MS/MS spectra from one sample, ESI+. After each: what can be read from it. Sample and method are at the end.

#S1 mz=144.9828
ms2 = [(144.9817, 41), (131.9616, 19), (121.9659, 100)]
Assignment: Likely inorganic or metal-containing ion. (p = 0.80). Retention 587 s.

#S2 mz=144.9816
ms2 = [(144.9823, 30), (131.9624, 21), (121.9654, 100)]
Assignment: Likely inorganic or metal-containing ion. (p = 0.80). Retention 589 s.

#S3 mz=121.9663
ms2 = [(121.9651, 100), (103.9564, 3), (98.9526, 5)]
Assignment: Likely inorganic or metal-containing ion. This scan alone may not settle the call. (p = 0.60). Retention 595 s.

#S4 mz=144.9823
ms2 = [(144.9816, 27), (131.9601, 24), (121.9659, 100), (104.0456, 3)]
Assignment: Best ion formula, uncertain: C5H2N2NaS+. Much of the strong signal is not assigned to this ion. Retention 596 s.

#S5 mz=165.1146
ms2 = [(165.1122, 100, "C8H13N4+ (precursor)"), (149.0932, 7), (149.0707, 8), (148.0859, 15, "C8H10N3+ loss of NH3"), (125.0697, 8), (124.0873, 63, "C6H10N3+ loss of C2H3N"), (107.0595, 22, "C6H7N2+ loss of C2H6N2"), (84.0445, 18), (83.0568, 12)]
Assignment: Best ion formula, uncertain: C8H13N4+. This scan alone may not settle the call. (p = 0.65). Retention 597 s.

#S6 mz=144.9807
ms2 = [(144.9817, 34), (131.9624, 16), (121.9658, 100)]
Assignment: Likely inorganic or metal-containing ion. (p = 0.80). Retention 600 s.

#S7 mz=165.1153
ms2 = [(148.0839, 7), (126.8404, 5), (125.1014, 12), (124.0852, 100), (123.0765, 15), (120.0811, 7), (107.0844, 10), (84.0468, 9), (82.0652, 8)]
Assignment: Low-mass fragments fit 120.0811 C8H10N+, 82.0652 C5H8N+. Retention 604 s.

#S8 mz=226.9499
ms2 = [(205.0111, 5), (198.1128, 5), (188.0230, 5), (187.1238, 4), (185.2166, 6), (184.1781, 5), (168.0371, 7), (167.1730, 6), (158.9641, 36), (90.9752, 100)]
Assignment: Likely inorganic or metal-containing ion. (p = 0.80). Retention 610 s.

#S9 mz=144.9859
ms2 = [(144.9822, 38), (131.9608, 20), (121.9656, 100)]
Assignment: Best ion formula, uncertain: C5H2N2NaS+. Much of the strong signal is not assigned to this ion. Retention 611 s.

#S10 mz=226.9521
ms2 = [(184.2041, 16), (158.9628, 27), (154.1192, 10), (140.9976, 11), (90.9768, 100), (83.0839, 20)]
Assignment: Likely salt cluster ion: C3HO4F3Na3+. (p = 0.97). Retention 612 s.

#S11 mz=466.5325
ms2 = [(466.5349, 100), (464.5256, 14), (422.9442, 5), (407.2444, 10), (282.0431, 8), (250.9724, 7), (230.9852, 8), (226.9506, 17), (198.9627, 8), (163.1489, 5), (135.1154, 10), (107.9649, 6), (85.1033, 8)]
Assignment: Best ion formula, uncertain: C32H68N+. This scan alone may not settle the call. Retention 615 s.

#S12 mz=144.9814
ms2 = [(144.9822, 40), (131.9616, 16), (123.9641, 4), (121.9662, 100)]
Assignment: Likely inorganic or metal-containing ion. (p = 0.80). Retention 620 s.

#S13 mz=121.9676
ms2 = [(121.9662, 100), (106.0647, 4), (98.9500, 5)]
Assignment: Likely inorganic or metal-containing ion. This scan alone may not settle the call. (p = 0.57). Retention 621 s.

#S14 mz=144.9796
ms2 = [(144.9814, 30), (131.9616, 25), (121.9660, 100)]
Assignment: Likely inorganic or metal-containing ion. (p = 0.80). Retention 625 s.

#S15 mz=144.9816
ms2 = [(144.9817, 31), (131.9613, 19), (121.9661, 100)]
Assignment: Best ion formula, uncertain: C2H7ClO3P+. Much of the strong signal is not assigned to this ion. Retention 627 s.

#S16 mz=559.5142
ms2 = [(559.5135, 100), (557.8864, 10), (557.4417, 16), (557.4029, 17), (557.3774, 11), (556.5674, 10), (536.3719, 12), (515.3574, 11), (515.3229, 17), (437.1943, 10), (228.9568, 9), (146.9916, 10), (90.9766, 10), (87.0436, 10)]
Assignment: Best ion formula, uncertain: C34H68N2NaO2+. This ion alone may not settle the call. Retention 627 s.

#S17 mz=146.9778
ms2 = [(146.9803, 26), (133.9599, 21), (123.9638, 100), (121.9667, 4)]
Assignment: Likely inorganic or metal-containing ion. (p = 0.80). Retention 629 s.

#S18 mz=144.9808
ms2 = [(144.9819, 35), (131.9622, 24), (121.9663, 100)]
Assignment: Likely inorganic or metal-containing ion. (p = 0.80). Retention 629 s.

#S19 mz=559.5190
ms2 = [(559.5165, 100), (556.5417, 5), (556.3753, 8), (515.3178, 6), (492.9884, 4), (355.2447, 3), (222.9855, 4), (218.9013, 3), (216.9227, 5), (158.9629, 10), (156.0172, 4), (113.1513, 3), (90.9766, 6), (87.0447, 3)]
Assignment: Best ion formula, uncertain: C34H68N2NaO2+. This ion alone may not settle the call. Retention 630 s.

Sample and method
Sample origin: Homo sapiens
Acquired on: maXis
Study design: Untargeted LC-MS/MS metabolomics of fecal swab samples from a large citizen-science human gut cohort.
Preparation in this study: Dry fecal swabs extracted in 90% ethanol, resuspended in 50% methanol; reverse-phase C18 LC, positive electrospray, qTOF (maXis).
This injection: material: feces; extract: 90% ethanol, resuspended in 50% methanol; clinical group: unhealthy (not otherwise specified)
Dataset: AmericanGut3K dataset
